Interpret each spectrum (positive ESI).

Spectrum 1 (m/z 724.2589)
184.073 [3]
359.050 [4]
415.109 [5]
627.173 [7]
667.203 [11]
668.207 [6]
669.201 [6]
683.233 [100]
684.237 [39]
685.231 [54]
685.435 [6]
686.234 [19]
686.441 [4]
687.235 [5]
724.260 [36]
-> Ranked ion formulas (unconfirmed): C37H42NO14+ (85% of fragment height). RT = 11.0 min

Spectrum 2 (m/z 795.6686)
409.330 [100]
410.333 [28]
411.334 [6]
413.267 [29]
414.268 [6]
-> Tentative composition C46H92NaO8+. Confidence 0.66. RT = 11.0 min

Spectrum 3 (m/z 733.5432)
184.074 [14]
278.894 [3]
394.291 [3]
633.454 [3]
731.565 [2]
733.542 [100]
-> Ranked ion formulas (unconfirmed): C40H77O11+ (70% of fragment height). RT = 11.1 min

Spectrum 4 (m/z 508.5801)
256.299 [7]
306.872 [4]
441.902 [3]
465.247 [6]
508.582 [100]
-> Tentative composition C35H74N+. RT = 10.9 min

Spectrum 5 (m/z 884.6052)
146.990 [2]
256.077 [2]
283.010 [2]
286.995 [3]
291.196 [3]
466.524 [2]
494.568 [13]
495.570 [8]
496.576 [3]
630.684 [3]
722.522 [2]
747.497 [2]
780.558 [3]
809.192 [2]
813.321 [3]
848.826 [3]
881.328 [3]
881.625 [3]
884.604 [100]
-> Probably Hex2Cer 34:1;O2, C46H87NO13, as [M+Na]+. This scan alone may not settle the call. Confidence 0.73. RT = 11.5 min.
Assigned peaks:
  146.990 = C2H4NaO6+
  283.010 = C11H7O9+
  494.568 = C34H72N+
  722.522 = C39H73NNaO9+
  884.604 = C46H87NNaO13+ (precursor)

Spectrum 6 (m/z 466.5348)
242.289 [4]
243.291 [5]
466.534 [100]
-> Tentative composition C32H68N+. This scan alone may not settle the call. RT = 11.3 min

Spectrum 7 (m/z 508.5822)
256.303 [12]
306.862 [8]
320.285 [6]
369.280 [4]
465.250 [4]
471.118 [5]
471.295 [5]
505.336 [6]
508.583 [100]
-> Tentative composition C35H74N+. RT = 10.9 min

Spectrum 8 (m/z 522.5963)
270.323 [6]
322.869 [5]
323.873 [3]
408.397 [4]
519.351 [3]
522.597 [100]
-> Tentative composition C36H76N+. RT = 11.4 min

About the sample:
MS platform: maXis
Sample: method: C18 reversed-phase UPLC, maXis Q-TOF, positive ESI; time: month 3 (visit 3); clinical group: chronic periodontitis
Study: Periodontitis
MassIVE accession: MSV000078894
